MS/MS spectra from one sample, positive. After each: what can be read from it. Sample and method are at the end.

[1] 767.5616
395.2758  1.00
184.0685  0.24
764.4954  0.22
624.5066  0.22
463.2453  0.18
168.0620  0.18
266.1804  0.16
595.3047  0.15
628.5182  0.15
105.0664  0.14
396.2785  0.14
489.1971  0.14
164.0061  0.14
109.1011  0.14 [C8H13+]
609.3356  0.14
112.1171  0.13
288.2015  0.13
599.4199  0.13
123.1157  0.13
244.1358  0.13
395.3436  0.13
274.1757  0.12
723.4864  0.12
438.2170  0.12
573.2840  0.12
282.2759  0.12
219.0129  0.12
406.3302  0.12
493.4006  0.12 [C27H58O5P+]
711.5148  0.12
381.2961  0.11 [C21H42NaO4+]
613.6120  0.11 [C39H81O4+]
138.0524  0.11
146.0239  0.11
750.5767  0.11
195.0010  0.11
Ion formula probably C42H81NaO8P+. Another ion of the same compound would help confirm this. Eluted at 9.1 min.

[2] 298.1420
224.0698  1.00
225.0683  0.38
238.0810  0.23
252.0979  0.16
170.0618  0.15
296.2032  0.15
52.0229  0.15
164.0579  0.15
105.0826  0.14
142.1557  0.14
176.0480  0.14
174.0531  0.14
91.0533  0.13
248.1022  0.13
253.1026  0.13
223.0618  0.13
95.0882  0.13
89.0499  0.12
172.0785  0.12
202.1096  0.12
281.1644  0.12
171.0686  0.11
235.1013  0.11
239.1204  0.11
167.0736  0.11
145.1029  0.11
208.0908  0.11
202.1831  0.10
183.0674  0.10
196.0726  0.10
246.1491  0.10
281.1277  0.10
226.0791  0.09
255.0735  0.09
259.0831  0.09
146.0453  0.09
Composition C18H20NO3+; not identified further. A better scan would help confirm this. Much of the strong signal is not assigned to this ion. Eluted at 5.7 min.

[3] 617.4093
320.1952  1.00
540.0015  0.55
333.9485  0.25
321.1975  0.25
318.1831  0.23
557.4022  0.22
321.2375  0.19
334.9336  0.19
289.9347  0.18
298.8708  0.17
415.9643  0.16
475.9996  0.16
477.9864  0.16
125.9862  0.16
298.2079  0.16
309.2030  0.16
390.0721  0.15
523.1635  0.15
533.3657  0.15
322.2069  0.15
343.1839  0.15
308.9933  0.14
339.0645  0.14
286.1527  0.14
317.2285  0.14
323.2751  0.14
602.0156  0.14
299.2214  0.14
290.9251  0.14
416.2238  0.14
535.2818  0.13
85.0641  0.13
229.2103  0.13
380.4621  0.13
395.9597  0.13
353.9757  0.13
Ion formula probably C40H54N2NaO2+. Another ion of the same compound would help confirm this. Much of the strong signal is not assigned to this ion. Eluted at 6.5 min.

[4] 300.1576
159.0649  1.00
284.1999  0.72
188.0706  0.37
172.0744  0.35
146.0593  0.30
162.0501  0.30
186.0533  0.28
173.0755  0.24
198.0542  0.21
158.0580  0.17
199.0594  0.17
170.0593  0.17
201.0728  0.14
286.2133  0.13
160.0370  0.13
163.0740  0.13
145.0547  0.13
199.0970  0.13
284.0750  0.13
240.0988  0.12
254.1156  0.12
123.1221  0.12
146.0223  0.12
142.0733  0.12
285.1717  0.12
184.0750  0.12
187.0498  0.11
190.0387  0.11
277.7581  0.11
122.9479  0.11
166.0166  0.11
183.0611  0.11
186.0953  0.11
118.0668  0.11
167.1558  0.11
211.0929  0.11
Ion formula probably C18H22NO3+. A better scan would help confirm this. Much of the strong signal is not assigned to this ion. Eluted at 5.6 min.

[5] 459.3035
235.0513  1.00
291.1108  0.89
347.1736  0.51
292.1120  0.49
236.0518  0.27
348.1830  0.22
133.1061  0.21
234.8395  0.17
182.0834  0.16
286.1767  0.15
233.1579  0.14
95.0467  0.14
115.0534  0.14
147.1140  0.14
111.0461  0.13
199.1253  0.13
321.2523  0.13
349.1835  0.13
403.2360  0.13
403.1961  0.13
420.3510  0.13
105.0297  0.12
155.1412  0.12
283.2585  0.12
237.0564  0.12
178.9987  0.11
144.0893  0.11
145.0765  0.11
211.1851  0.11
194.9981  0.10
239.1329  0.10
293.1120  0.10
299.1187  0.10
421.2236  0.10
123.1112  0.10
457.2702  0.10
Composition C28H44O3P+; not identified further. A better scan would help confirm this. Much of the strong signal is not assigned to this ion. Eluted at 9.9 min.

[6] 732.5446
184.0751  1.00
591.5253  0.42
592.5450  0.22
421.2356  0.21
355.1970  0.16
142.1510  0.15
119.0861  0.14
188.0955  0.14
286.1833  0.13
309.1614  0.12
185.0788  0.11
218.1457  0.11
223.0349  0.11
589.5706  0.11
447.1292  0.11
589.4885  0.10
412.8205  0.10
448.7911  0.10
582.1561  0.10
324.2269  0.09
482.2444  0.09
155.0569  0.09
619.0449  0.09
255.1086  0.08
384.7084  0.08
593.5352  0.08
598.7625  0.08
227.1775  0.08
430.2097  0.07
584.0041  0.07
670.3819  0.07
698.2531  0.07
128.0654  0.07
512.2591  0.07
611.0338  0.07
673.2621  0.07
Mass differences fit C2H8NO4P to 591.5253. By mass alone: 119.0861 C9H11+. Formula: undetermined. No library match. Eluted at 7.1 min.

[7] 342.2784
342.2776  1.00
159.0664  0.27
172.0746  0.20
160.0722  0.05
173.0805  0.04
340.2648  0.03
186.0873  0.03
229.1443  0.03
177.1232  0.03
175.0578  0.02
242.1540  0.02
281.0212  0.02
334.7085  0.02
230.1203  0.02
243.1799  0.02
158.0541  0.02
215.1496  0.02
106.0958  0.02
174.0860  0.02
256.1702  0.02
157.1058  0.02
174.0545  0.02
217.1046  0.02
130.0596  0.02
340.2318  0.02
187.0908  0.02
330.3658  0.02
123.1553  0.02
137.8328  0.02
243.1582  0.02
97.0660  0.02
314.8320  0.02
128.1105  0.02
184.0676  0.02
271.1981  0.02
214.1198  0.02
Ion formula probably C23H36NO+. Eluted at 8.3 min.

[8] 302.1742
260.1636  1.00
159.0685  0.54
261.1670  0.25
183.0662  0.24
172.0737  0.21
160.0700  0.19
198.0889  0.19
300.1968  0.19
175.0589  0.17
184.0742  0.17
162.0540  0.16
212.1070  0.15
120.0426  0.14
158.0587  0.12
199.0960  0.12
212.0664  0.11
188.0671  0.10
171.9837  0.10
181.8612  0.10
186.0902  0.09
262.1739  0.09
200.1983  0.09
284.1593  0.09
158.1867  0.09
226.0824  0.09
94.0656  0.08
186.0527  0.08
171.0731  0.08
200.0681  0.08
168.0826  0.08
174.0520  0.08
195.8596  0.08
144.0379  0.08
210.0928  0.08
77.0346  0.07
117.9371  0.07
Ion formula probably C18H24NO3+. Eluted at 6.4 min.

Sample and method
Organism listed for the study: Homo sapiens
MS platform: maXis
Preparation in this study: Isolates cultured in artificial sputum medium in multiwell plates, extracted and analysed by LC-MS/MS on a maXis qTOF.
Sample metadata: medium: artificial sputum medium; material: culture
Project: CF Strains ASM Media
Accession: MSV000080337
